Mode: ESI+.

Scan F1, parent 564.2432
388.2111|1000 (C22H30NO5+)
116.1071|887 (C6H14NO+)
389.2138|296
72.0813|217 (C4H10N+)
98.0966|188 (C6H12N+)
137.0595|176 (C8H9O2+)
370.2003|81 (C22H28NO4+)
117.1105|63
147.1952|37
367.1924|34
483.4821|33
112.9863|31
300.9212|31
221.7820|29
85.9358|29
56.0502|26
-> Ion formula probably C28H38NO11+. It comes off at 175 s.

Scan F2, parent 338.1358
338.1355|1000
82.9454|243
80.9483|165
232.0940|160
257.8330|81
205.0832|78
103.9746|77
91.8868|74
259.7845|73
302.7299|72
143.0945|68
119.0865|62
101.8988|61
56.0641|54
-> Ion formula probably C18H21NNaO4+. This ion alone may not settle the call. It comes off at 177 s.

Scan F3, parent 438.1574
116.1071|1000 (C6H14NO+)
358.2005|741 (C21H28NO4+ loss of SO3)
438.1572|405 (C21H28NO7S+ (precursor))
98.0967|380 (C6H12N+)
72.0813|339 (C4H10N+)
359.2039|182
340.1899|85 (C21H26NO3+ loss of H2O4S)
91.0546|71 (C7H7+)
117.1104|57
56.0502|42 (C3H6N+)
70.0657|39
341.1929|34
281.1168|31
420.1472|27
99.1002|26
74.0606|21
105.0701|20
-> Likely formula C21H27NO7S ([M+H]+, ion C21H28NO7S+). It comes off at 196 s.
Candidates for C21H27NO7S [M+H]+, with the chance of each: CCCNCC(COc1ccc(O)cc1C(=O)CCc1ccccc1)OS(=O)(=O)O: 0.44; not listed: 0.56

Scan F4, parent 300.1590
74.0606|1000 (C3H8NO+)
56.0502|519 (C3H6N+)
300.1588|466 (C18H22NO3+ (precursor))
282.1484|293 (C18H20NO2+ loss of H2O)
164.9206|140
96.9223|116
91.0548|93 (C7H7+)
265.1223|78 (C18H17O2+ loss of H2O + NH3)
283.1515|66
91.8869|62
253.1223|60 (C17H17O2+ loss of CH5NO)
89.0601|59
80.9485|56
75.0641|54
164.9307|39
105.0701|38
227.1066|34
149.9817|31
-> Tentatively 1-[2-(3-amino-2-hydroxypropoxy)phenyl]-3-phenylpropan-1-one, NCC(O)COc1ccccc1C(=O)CCc1ccccc1 (C18H21NO3, [M+H]+). It comes off at 204 s.
Candidates for C18H21NO3 [M+H]+, with the chance of each: 1-[2-(3-amino-2-hydroxypropoxy)phenyl]-3-phenylpropan-1-one, NCC(O)COc1ccccc1C(=O)CCc1ccccc1: 0.66; 1-[3-(3-amino-2-hydroxypropoxy)phenyl]-3-phenylpropan-1-one, NCC(O)COc1cccc(C(=O)CCc2ccccc2)c1: 0.14; not listed: 0.20

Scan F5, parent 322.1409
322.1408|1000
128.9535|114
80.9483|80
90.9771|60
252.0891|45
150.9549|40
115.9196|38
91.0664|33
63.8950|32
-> Ion formula C18H21NNaO3+; adduct and structure open. This ion alone may not settle the call. It comes off at 204 s.

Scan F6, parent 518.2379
116.1071|1000 (C6H14NO+)
342.2058|863 (C21H28NO3+)
98.0967|444 (C6H12N+)
72.0814|364 (C4H10N+)
518.2377|312 (C27H36NO9+ (precursor))
343.2092|214
324.1951|125 (C21H26NO2+)
91.0546|95 (C7H7+)
265.1219|83 (C18H17O2+)
114.0915|80 (C6H12NO+)
117.1104|70
70.0657|60 (C4H8N+)
140.1069|52 (C8H14NO+)
56.0502|51 (C3H6N+)
141.0180|45 (C6H5O4+)
85.0288|44 (C4H5O2+)
366.2054|43 (C23H28NO3+)
325.1988|38
-> Tentatively CCCNCC(COc1ccccc1C(=O)CCc1ccccc1)OC1OC(C(=O)O)C(O)C(O)C1O or a related isomer (C27H35NO9, [M+H]+). It comes off at 209 s.
Candidates for C27H35NO9 [M+H]+, with the chance of each: CCCNCC(COc1ccccc1C(=O)CCc1ccccc1)OC1OC(C(=O)O)C(O)C(O)C1O: 0.65; CCCNCC(O)COc1ccc(C2OC(C(=O)O)C(O)C(O)C2O)cc1C(=O)CCc1ccccc1: 0.09; CCCN(CC(O)COc1ccccc1C(=O)CCc1ccccc1)C1OC(C(=O)O)C(O)C(O)C1O (in silico): 0.04; not listed: 0.22

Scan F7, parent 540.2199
364.1874|1000 (C21H27NNaO3+)
365.1911|244
540.2205|118 (C27H35NNaO9+ (precursor))
91.8882|113
64.9781|100
80.9484|90
91.8858|79
144.1777|70
418.9159|68
101.9877|67
128.9252|65
98.9474|64
-> Tentatively CCCNCC(COc1ccccc1C(=O)CCc1ccccc1)OC1OC(C(=O)O)C(O)C(O)C1O or a related isomer (C27H35NO9, [M+Na]+). This ion alone may not settle the call. It comes off at 209 s.

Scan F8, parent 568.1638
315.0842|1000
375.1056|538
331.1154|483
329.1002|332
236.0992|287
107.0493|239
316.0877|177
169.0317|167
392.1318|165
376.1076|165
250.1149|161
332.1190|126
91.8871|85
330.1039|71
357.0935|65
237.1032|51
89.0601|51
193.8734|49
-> Losses from the precursor: C6H8O6 to 392.1318. Low-mass fragments fit 107.0493 C7H7O+, 89.0601 C4H9O2+. No confident formula. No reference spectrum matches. It comes off at 225 s.

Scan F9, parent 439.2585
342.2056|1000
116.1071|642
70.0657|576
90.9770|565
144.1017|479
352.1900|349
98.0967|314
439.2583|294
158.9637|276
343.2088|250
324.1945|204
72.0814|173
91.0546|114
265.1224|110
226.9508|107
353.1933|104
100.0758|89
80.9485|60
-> Low-mass fragments fit 144.1017 C7H14NO2+, 116.1071 C6H14NO+, 100.0758 C5H10NO+, 98.0967 C6H12N+, 91.0546 C7H7+. No confident formula. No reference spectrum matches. It comes off at 238 s.

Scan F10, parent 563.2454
387.2138|1000 (C21H32NaO5+)
388.2169|181
128.9536|127
246.9364|67
354.1883|66
439.1154|65
269.0684|65
479.5092|64
200.8821|63
225.2721|62
372.7231|62
198.9863|62
81.8893|61
246.9505|56
61.9568|49
-> Ion formula probably C27H40NaO11+. It comes off at 241 s.

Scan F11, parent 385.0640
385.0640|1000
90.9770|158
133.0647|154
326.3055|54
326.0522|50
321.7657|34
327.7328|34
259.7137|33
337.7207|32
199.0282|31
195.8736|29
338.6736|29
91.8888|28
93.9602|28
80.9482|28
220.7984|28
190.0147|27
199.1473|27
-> Likely inorganic or metal-containing ion. It comes off at 323 s.

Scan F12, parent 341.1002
179.0853|1000 (C14H11+)
90.9770|691
207.1166|608 (C16H15+)
80.9483|531
281.0792|209 (C18H14FS+ loss of C2H4O2)
205.0641|207 (C15H9O+)
251.1063|174 (C17H15O2+ loss of C3H3FS)
163.0752|159 (C10H11O2+)
204.9566|118
234.0837|104 (C17H11F+•)
180.0889|76
248.0996|72
230.1951|65
105.0337|63 (C7H5O+)
193.8660|56
269.0988|52 (C17H17OS+ loss of C3HFO)
82.9454|49
-> Likely formula C20H17FO2S ([M+H]+, ion C20H18FO2S+). It comes off at 324 s.
Candidates for C20H17FO2S [M+H]+, with the chance of each: sulindac sulfide, CSc1ccc(C=C2C(C)=C(CC(=O)O)c3cc(F)ccc32)cc1: 0.36; not listed: 0.64

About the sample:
Source: Homo sapiens
Mass spectrometer: Q Exactive
Material: blood plasma
Project: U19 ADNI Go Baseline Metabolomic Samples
